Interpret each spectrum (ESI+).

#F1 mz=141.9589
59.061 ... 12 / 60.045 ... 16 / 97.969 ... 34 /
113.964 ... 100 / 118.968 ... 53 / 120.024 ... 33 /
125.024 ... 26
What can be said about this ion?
Likely inorganic or metal-containing ion. (p = 0.80). Observed at 4.5 min. Collision energy 30.

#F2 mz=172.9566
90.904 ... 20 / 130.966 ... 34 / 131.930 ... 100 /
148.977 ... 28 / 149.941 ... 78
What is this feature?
Likely inorganic or metal-containing ion. (p = 0.80). Observed at 4.5 min. Collision energy 30.

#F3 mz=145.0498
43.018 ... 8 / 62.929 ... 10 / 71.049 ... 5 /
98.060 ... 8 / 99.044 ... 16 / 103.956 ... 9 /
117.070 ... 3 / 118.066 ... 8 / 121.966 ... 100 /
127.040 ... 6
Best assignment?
The ion is C6H9O4+. Some main peaks are unassigned, so the spectrum may be mixed. The spectrum may be mixed. Observed at 4.5 min. Collision energy 30.

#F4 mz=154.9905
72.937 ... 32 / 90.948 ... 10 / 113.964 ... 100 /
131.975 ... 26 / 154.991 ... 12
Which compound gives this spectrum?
Likely inorganic or metal-containing ion. (p = 0.80). Observed at 4.5 min. Collision energy 30.

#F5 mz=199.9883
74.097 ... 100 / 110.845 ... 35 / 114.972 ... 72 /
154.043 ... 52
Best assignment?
Probably not a sample metabolite as such: iron adduct ion, FeC5H8N2O3+. This scan alone may not settle the call. (p = 0.93). Observed at 4.5 min. Collision energy 30.

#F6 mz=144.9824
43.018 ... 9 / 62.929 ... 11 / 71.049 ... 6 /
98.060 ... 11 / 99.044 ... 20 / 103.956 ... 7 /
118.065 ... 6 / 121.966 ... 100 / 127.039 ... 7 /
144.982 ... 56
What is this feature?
Likely inorganic or metal-containing ion. This scan alone may not settle the call. (p = 0.78). Observed at 4.5 min. Collision energy 30.

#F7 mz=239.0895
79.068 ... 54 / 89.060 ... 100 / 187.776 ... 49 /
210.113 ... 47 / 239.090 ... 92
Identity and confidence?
Tentative composition C10H16NaO5+. This scan alone may not settle the call. Observed at 4.5 min. Collision energy 30.

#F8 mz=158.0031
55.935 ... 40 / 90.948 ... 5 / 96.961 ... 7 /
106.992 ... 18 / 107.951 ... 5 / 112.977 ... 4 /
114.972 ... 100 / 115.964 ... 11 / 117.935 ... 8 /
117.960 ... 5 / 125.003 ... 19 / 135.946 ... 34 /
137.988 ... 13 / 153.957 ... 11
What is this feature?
Likely inorganic or metal-containing ion. (p = 0.80). Observed at 4.5 min. Collision energy 30.

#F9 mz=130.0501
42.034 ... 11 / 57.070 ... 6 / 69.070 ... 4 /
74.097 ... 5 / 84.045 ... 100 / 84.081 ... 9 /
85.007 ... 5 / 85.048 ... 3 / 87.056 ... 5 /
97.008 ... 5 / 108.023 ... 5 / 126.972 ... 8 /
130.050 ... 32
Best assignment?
Ion C5H8NO3+, likely [M+H]+ of C5H7NO3; structure open. Likely class: Carboxylic acids and derivatives. (p = 0.87) The spectrum may be mixed. Observed at 4.5 min. Collision energy 30.
Assigned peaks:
- m/z 42.034 C2H4N+ loss of C3H4O3
- m/z 84.045 C4H6NO+ loss of CH2O2
- m/z 130.050 C5H8NO3+ precursor

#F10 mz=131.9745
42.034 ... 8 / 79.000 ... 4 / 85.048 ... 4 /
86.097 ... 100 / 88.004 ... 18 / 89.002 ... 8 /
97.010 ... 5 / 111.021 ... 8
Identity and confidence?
No confident formula. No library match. The spectrum may be mixed. Observed at 4.5 min. Collision energy 30.

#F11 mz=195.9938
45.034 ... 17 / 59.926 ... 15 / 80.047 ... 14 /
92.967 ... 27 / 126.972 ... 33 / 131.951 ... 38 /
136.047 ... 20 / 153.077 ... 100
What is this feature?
No confident formula. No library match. Observed at 4.5 min. Collision energy 30.

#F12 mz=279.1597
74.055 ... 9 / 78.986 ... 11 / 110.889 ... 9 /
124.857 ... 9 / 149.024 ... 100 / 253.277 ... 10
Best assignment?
Ion C16H23O4+, likely [M+H]+ of C16H22O4; structure open. Likely class: Benzene and substituted derivatives. (p = 0.74). Observed at 4.5 min. Collision energy 30.
Chance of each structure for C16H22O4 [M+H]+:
- Diisobutyl phthalate, CC(C)COC(=O)c1ccccc1C(=O)OCC(C)C 30%
- Dibutyl phthalate, CCCCOC(=O)c1ccccc1C(=O)OCCCC 7%
- Octyl hydrogen phthalate, CCCCCCCCOC(=O)c1ccccc1C(=O)O 6%
- MEHP, CCCCC(CC)COC(=O)c1ccccc1C(=O)O 4%
- none of these 53%
Assigned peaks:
- m/z 149.024 C8H5O3+

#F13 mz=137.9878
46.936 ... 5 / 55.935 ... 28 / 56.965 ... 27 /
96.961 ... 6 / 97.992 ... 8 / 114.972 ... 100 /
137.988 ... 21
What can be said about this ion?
Likely inorganic or metal-containing ion. (p = 0.80). Observed at 4.5 min. Collision energy 30.

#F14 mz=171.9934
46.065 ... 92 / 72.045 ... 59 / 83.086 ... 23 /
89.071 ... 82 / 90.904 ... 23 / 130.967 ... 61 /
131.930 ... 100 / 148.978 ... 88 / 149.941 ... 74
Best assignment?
Likely inorganic or metal-containing ion. This scan alone may not settle the call. (p = 0.78). Observed at 4.5 min. Collision energy 30.

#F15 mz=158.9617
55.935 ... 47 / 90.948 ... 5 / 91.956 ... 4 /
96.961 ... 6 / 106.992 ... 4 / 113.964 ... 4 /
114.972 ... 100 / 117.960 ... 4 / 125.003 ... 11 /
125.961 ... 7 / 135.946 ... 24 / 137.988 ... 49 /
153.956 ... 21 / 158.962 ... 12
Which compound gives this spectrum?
Likely inorganic or metal-containing ion. (p = 0.80). Observed at 4.5 min. Collision energy 30.

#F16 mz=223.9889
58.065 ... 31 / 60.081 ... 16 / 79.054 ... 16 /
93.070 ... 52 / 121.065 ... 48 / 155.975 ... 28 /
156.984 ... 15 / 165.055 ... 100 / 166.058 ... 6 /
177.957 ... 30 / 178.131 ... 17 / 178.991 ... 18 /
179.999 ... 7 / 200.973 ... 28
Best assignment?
No confident formula. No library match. The spectrum may be mixed. Observed at 4.5 min. Collision energy 30.

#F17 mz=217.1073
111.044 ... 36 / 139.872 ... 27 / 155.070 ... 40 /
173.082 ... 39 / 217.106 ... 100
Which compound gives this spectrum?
Tentative composition C10H17O5+. (p = 0.51). Observed at 4.5 min. Collision energy 30.
Chance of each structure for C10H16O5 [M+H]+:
- Lactone G (AA-DEG), O=C1CCCCC(=O)OCCOCCO1 15%
- none of these 85%
Assigned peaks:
- m/z 111.044 C6H7O2+
- m/z 155.070 C8H11O3+ loss of C2H6O2
- m/z 173.082 C8H13O4+ loss of C2H4O
- m/z 217.106 C10H17O5+ precursor

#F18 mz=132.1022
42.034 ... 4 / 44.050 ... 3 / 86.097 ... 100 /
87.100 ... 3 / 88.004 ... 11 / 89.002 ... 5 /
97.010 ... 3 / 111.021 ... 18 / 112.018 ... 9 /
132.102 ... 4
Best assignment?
Ion C6H14NO2+, likely [M+H]+ of C6H13NO2; structure open. This scan alone may not settle the call. (p = 0.93). Observed at 4.5 min. Collision energy 30.
Chance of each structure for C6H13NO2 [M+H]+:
- Leucine, CC(C)CC(N)C(=O)O 12%
- Isoleucine, CCC(C)C(N)C(=O)O 6%
- Norleucine, CCCCC(N)C(=O)O 4%
- none of these 78%
Assigned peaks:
- m/z 86.097 C5H12N+ loss of CH2O2
- m/z 132.102 C6H14NO2+ precursor

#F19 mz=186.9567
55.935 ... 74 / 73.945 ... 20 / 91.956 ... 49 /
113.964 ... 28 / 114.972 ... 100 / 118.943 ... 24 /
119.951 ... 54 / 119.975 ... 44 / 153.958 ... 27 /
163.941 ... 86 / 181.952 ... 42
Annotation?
Likely inorganic or metal-containing ion. (p = 0.80). Observed at 4.5 min. Collision energy 30.

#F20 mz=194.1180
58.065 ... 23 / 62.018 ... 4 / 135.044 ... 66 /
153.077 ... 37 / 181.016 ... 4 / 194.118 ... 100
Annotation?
Ion C11H16NO2+, likely [M+H]+ of C11H15NO2; structure open. (p = 0.81). Observed at 4.5 min. Collision energy 30.
Chance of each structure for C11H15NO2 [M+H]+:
- 1,3-Benzodioxolylbutanamine, CCC(N)Cc1ccc2c(c1)OCO2 9%
- CNC(C)Cc1cccc(C(=O)O)c1 (in silico) 4%
- 3-[[ethyl(methyl)amino]methyl]benzoic acid, CCN(C)Cc1cccc(C(=O)O)c1 3%
- none of these 84%
Assigned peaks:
- m/z 58.065 C3H8N+
- m/z 135.044 C8H7O2+ loss of C3H9N
- m/z 194.118 C11H16NO2+ precursor

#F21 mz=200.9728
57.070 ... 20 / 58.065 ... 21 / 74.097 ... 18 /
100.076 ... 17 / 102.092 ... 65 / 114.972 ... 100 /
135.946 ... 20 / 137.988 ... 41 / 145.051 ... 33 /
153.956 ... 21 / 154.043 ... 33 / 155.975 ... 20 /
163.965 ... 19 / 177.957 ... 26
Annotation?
Likely metal adduct ion. (p = 0.57). Observed at 4.5 min. Collision energy 30.

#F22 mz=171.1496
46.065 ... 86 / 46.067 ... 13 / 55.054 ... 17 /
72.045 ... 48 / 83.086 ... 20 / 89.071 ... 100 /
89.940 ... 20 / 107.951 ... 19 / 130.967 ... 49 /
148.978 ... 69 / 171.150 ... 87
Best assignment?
[M+H]+ of C9H18N2O; best candidate, uncertain: 3-Cyclohexyl-1,1-dimethylurea, CN(C)C(=O)NC1CCCCC1. (p = 0.58). Observed at 4.5 min. Collision energy 30.
Chance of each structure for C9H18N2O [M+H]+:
- 3-Cyclohexyl-1,1-dimethylurea, CN(C)C(=O)NC1CCCCC1 58%
- none of these 42%
Assigned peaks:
- m/z 46.065 C2H8N+
- m/z 55.054 C4H7+
- m/z 72.045 C3H6NO+ loss of C6H13N
- m/z 83.086 C6H11+ loss of C3H8N2O
- m/z 89.071 C3H9N2O+ loss of C6H10
- m/z 171.150 C9H19N2O+ precursor

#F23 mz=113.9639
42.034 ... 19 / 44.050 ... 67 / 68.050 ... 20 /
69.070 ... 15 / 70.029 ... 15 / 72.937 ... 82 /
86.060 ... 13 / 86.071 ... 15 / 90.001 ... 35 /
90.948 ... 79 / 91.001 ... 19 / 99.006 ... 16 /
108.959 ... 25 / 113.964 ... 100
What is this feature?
Probably not a sample metabolite as such: iron adduct ion, FeC2H4NO+. (p = 0.97). Observed at 4.5 min. Collision energy 30.

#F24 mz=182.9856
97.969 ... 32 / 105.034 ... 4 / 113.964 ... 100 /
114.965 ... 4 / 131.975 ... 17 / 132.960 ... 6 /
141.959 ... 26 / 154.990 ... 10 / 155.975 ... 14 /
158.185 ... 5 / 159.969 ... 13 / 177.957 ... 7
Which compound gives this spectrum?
Likely inorganic or metal-containing ion. (p = 0.80). Observed at 4.5 min. Collision energy 30.

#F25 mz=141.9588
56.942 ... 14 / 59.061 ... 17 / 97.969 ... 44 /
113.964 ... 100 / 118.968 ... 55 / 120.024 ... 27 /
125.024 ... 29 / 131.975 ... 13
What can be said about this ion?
Likely inorganic or metal-containing ion. (p = 0.80). Observed at 4.5 min. Collision energy 30.

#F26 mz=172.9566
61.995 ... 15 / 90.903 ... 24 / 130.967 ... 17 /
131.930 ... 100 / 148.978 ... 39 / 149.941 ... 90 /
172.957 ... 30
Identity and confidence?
Likely inorganic or metal-containing ion. (p = 0.80) The spectrum may be mixed. Observed at 4.5 min. Collision energy 30.

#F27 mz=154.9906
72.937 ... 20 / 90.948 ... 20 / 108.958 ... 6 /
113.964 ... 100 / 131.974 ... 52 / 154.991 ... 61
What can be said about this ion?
Likely inorganic or metal-containing ion. (p = 0.80). Observed at 4.5 min. Collision energy 30.

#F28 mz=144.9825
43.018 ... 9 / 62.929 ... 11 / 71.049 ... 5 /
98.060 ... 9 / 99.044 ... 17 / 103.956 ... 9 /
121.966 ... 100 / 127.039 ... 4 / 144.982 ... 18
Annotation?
Likely inorganic or metal-containing ion. This scan alone may not settle the call. (p = 0.78). Observed at 4.5 min. Collision energy 30.

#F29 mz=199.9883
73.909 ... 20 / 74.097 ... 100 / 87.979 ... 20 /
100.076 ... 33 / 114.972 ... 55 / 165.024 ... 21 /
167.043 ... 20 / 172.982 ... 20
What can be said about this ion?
Probably not a sample metabolite as such: iron adduct ion, FeC5H8N2O3+. This scan alone may not settle the call. (p = 0.93). Observed at 4.5 min. Collision energy 30.

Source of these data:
Organism or sample type: Chryseobacterium timonianum
Instrument: Thermo Orbitrap Exploris 120
Run details: group: psychrophile; method: positive ion mode; material: sterilized milk culture; treatment: psychrophilic isolate inoculated, 6.5 C for 10 days; strain: isolate G5; chromatography: Reversed phase; ACQUITY UPLC HSS T3 (150 x 2.1mm,1.8um)
Project: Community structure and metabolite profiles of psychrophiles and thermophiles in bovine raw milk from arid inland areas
